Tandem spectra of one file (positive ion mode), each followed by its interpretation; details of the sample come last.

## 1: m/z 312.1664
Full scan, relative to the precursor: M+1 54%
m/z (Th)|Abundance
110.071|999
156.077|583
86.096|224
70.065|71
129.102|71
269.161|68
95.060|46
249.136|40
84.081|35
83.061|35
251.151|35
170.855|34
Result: Small ions: 156.077 C6H10N3O2+, 129.102 C6H13N2O+, 110.071 C5H8N3+, 86.096 C5H12N+, 70.065 C4H8N+. Possible markers: 110.071 (histidine immonium), 86.096 (leucine or isoleucine immonium). No formula scored well. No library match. Retention 6.9 min. Energy setting: 50.

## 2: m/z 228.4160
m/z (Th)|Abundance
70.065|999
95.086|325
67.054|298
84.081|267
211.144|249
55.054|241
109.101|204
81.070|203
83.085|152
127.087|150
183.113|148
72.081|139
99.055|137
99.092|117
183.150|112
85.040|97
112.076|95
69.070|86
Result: No formula scored well. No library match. Retention 0.7 min. Energy setting: 50.

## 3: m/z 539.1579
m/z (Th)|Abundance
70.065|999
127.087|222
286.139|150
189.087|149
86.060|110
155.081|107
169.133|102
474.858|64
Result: Small ions: 169.133 C9H17N2O+, 155.081 C7H11N2O2+, 127.087 C6H11N2O+, 86.060 C4H8NO+, 70.065 C4H8N+. Possible markers: 70.065 (proline immonium). Candidate ion formulas, none certain: C17H27N6O14+, score 0.31. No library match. Retention 9.0 min. Energy setting: 50.

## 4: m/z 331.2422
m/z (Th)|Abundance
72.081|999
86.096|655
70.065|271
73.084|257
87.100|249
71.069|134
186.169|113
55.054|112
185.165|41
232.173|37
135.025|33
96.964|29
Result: Small ions: 86.096 C5H12N+, 72.081 C4H10N+, 70.065 C4H8N+, 55.054 C4H7+. Possible markers: 86.096 (leucine or isoleucine immonium), 70.065 (proline immonium). No formula scored well. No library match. Retention 2.5 min. Energy setting: 50.

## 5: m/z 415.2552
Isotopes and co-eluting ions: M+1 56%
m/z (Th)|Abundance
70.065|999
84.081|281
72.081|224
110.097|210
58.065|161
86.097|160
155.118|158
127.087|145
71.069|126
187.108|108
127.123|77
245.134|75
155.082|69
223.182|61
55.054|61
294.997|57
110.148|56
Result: Small ions: 155.118 C8H15N2O+, 127.123 C7H15N2+, 127.087 C6H11N2O+, 110.097 C7H12N+, 86.097 C5H12N+, 84.081 C5H10N+, 72.081 C4H10N+, 70.065 C4H8N+, 58.065 C3H8N+, 55.054 C4H7+. Possible markers: 86.097 (leucine or isoleucine immonium), 84.081 (lysine or pipecolate immonium), 70.065 (proline immonium). No formula scored well. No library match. Retention 6.5 min. Energy setting: 50.

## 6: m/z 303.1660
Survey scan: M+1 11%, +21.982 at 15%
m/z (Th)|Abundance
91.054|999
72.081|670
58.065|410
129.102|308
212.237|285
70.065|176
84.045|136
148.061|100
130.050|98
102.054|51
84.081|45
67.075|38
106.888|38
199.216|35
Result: Likely formula C12H22N4O5 ([M+H]+, ion C12H23N4O5+). A better scan would help confirm this. (p = 0.93). Retention 9.8 min. Energy setting: 50.
Candidates for C12H22N4O5 [M+H]+, with the chance of each: Gly-Val-Gln, CC(C)C(NC(=O)CN)C(=O)NC(CCC(N)=O)C(=O)O: 30% | Val-Gly-Gln, CC(C)C(N)C(=O)NCC(=O)NC(CCC(N)=O)C(=O)O: 5% | other: 65%
Peak formulas, by exact mass: m/z 58.065 C3H8N+ | m/z 70.065 C4H8N+ | m/z 72.081 C4H10N+ | m/z 84.045 C4H6NO+ | m/z 84.081 C5H10N+ | m/z 91.054 C7H7+ | m/z 102.054 C4H8NO2+ | m/z 129.102 C6H13N2O+ | m/z 130.050 C5H8NO3+ | m/z 148.061 C5H10NO4+

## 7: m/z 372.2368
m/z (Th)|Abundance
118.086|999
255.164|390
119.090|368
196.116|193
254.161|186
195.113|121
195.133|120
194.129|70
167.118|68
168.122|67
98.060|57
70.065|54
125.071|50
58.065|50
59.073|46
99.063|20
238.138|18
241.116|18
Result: Small ions: 118.086 C5H12NO2+, 98.060 C5H8NO+, 70.065 C4H8N+. No formula scored well. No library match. Retention 5.8 min. Energy setting: 50.

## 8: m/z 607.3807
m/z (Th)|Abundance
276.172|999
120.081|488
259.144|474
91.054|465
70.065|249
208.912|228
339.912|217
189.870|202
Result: Small ions: 120.081 C8H10N+, 91.054 C7H7+, 70.065 C4H8N+. Possible markers: 120.081 (phenylalanine immonium), 91.054 (benzyl or tropylium), 70.065 (proline immonium). No formula scored well. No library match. Retention 4.3 min. Energy setting: 50.

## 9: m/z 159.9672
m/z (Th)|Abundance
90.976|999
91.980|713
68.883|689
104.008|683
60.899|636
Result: Likely inorganic or metal-containing ion. (p = 0.65) The spectrum may be mixed. Retention 8.3 min. Energy setting: 50.

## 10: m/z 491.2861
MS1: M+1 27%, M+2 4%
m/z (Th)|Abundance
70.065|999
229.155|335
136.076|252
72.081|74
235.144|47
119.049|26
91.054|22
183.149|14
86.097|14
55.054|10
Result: Best ion formula, uncertain: C25H39N4O6+. (p = 0.89). Retention 3.0 min. Energy setting: 50.
Peak formulas, by exact mass: m/z 70.065 C4H8N+ | m/z 72.081 C4H10N+ | m/z 136.076 C8H10NO+ | m/z 229.155 C11H21N2O3+ | m/z 235.144 C13H19N2O2+

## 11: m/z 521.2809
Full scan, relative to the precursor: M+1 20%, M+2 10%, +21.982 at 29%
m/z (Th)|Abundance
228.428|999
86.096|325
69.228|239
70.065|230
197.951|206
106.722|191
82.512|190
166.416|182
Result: Best ion formula, uncertain: C22H41N4O10+. Another ion of the same compound would help confirm this. Some main peaks are unassigned, so the spectrum may be mixed. Retention 8.9 min. Energy setting: 50.

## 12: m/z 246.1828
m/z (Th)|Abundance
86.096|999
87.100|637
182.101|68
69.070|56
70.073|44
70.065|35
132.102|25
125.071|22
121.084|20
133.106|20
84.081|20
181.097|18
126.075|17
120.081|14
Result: Small ions: 86.096 C5H12N+, 69.070 C5H9+. Possible markers: 86.096 (leucine or isoleucine immonium). No formula scored well. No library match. The spectrum may be mixed. Retention 1.2 min. Energy setting: 50.

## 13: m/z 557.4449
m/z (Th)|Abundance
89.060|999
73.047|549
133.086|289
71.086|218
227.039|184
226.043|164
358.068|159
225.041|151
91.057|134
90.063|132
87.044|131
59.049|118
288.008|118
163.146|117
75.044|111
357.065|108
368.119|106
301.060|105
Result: Composition C28H62NO9+; not identified further. What was isolated is the M+1 isotope of that ion. The spectrum may be mixed. Retention 0.8 min. Energy setting: 50.

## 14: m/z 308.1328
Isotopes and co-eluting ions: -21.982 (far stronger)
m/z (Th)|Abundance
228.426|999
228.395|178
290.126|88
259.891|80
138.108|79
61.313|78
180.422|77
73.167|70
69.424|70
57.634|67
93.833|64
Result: Composition C11H19N5NaO4+; not identified further. Another ion of the same compound would help confirm this. Some main peaks are unassigned, so the spectrum may be mixed. Retention 10.0 min. Energy setting: 50.

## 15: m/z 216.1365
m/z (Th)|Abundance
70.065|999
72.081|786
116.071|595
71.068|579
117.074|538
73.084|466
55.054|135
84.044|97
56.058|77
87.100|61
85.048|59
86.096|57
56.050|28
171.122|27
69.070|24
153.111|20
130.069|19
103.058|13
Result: Small ions: 86.096 C5H12N+, 84.044 C4H6NO+, 72.081 C4H10N+, 70.065 C4H8N+, 55.054 C4H7+. Possible markers: 70.065 (proline immonium). No formula scored well. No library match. The spectrum may be mixed. Retention 6.4 min. Energy setting: 50.

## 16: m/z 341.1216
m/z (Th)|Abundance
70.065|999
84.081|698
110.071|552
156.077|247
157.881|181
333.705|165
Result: Small ions: 110.071 C5H8N3+, 84.081 C5H10N+, 70.065 C4H8N+. Possible markers: 110.071 (histidine immonium), 84.081 (lysine or pipecolate immonium), 70.065 (proline immonium). No formula scored well. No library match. Retention 9.0 min. Energy setting: 50.

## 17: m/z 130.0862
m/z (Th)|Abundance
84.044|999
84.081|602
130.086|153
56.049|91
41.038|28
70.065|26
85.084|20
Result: [M+H]+ of C6H11NO2; best candidate, uncertain: Pipecolic acid, O=C(O)C1CCCCN1. (p = 0.70) The spectrum may be mixed. Retention 3.0 min. Energy setting: 50.
Candidates for C6H11NO2 [M+H]+, with the chance of each: Pipecolic acid, O=C(O)C1CCCCN1: 70% | other: 30%
Peak formulas, by exact mass: m/z 56.049 C3H6N+ (loss of C3H6O2) | m/z 84.044 C4H6NO+ (loss of C2H6O) | m/z 84.081 C5H10N+ (loss of CH2O2) | m/z 130.086 precursor

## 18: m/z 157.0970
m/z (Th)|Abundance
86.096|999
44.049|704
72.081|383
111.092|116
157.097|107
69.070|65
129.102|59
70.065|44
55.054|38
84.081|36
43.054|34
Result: Likely formula C7H12N2O2 ([M+H]+, ion C7H13N2O2+). (p = 0.89) The spectrum may be mixed. Retention 6.1 min. Energy setting: 50.
Peak formulas, by exact mass: m/z 44.049 C2H6N+ | m/z 69.070 C5H9+ (loss of C2H4N2O2) | m/z 70.065 C4H8N+ (loss of C3H5NO2) | m/z 72.081 C4H10N+ (loss of C3H3NO2) | m/z 86.096 C5H12N+ (loss of C2HNO2) | m/z 111.092 C6H11N2+ (loss of CH2O2) | m/z 129.102 C6H13N2O+ (loss of CO) | m/z 157.097 precursor

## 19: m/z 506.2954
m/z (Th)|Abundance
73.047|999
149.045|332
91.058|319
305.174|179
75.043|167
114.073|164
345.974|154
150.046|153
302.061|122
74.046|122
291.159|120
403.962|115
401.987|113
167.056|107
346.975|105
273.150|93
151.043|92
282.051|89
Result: Small ions: 167.056 C6H7N4O2+, 149.045 C6H5N4O+. No formula scored well. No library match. Retention 0.8 min. Energy setting: 50.

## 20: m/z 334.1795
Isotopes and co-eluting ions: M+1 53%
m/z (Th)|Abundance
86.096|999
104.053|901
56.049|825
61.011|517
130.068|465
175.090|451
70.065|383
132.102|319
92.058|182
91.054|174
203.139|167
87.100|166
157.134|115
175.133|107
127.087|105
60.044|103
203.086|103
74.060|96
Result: Small ions: 157.134 C8H17N2O+, 132.102 C6H14NO2+, 127.087 C6H11N2O+, 91.054 C7H7+, 86.096 C5H12N+, 74.060 C3H8NO+, 70.065 C4H8N+, 60.044 C2H6NO+, 56.049 C3H6N+. Possible markers: 91.054 (benzyl or tropylium), 86.096 (leucine or isoleucine immonium), 70.065 (proline immonium). No formula scored well. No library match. Retention 4.4 min. Energy setting: 50.

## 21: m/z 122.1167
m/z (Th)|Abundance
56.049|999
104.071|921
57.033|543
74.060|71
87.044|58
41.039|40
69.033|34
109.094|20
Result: No formula scored well. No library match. The spectrum may be mixed. Retention 9.0 min. Energy setting: 50.

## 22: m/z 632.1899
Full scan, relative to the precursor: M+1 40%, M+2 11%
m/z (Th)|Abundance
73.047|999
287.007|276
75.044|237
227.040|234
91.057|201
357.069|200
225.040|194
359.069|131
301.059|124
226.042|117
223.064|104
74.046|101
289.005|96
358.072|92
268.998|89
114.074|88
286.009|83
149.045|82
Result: Small ions: 149.045 C5H9O5+, 75.044 C3H7O2+. No formula scored well. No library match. Retention 0.7 min. Energy setting: 50.

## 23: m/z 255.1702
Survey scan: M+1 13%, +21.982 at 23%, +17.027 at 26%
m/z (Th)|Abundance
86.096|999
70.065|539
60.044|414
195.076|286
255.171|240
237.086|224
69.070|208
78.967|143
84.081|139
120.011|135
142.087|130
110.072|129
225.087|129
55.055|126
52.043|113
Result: Best ion formula, uncertain: C13H23N2O3+. (p = 0.56). Retention 8.1 min. Energy setting: 50.
Peak formulas, by exact mass: m/z 55.055 C4H7+ | m/z 60.044 C2H6NO+ | m/z 69.070 C5H9+ | m/z 70.065 C4H8N+ | m/z 84.081 C5H10N+ | m/z 86.096 C5H12N+ | m/z 255.171 precursor

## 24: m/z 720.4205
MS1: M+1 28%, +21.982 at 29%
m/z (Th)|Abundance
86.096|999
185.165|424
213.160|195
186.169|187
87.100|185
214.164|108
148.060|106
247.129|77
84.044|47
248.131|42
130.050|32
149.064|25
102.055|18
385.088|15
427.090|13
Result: Composition C32H59N6O12+; not identified further. What was isolated is the M+1 isotope of that ion. (p = 0.95). Retention 6.9 min. Energy setting: 50.

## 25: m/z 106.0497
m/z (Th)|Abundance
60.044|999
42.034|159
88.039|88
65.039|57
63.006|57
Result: Tentatively SERINE, NC(CO)C(=O)O or a related isomer (C3H7NO3, [M+H]+). (p = 0.53). Retention 4.5 min. Energy setting: 50.
Candidates for C3H7NO3 [M+H]+, with the chance of each: SERINE, NC(CO)C(=O)O: 42% | other: 58%
Peak formulas, by exact mass: m/z 42.034 C2H4N+ (loss of CH2O2 + H2O) | m/z 60.044 C2H6NO+ (loss of CH2O2) | m/z 88.039 C3H6NO2+ (loss of H2O)

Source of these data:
MS platform: Thermo Orbitrap Exploris 240
Run type: pooled QC
Run details: material: Bacterial cells
Project: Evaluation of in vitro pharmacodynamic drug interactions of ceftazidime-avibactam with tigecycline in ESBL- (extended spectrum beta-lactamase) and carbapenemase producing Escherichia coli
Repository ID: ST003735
